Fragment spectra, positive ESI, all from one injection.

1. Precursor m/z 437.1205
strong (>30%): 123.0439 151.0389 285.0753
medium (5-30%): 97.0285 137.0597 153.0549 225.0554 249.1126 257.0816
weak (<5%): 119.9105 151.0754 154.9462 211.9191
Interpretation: Formula candidates: C22H22NaO8+, score 0.41; C17H26O11P+, score 0.25; C24H21O8+, score 0.13. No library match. RT 8.9 min.

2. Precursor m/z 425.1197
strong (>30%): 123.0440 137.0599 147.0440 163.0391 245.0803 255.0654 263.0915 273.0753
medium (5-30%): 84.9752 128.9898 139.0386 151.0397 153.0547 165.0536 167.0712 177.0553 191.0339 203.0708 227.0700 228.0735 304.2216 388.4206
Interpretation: Formula candidates: C18H21N2O10+, score 0.25. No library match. RT 8.9 min.

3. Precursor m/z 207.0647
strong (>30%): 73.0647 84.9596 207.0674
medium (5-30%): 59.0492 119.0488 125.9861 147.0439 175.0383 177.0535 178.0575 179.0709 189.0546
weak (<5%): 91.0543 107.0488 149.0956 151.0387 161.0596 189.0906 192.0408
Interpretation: Losses from the precursor: H2O to 189.0546, CO to 179.0709, CH4O to 175.0383, C2H4O2 to 147.0439. By mass alone: 91.0543 C7H7+, 59.0492 C3H7O+. No confident formula. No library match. RT 8.9 min.

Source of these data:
Organisms in the study include: Bacteria, Fungi
Mass spectrometer: Q Exactive Plus
Sample: extract: 50% methanol soak; material: wood shavings extract; method: reverse phase LC-MS/MS, Q Exactive Plus
Data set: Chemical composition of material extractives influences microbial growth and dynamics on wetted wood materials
Tags: metabolomics, built environment, wood
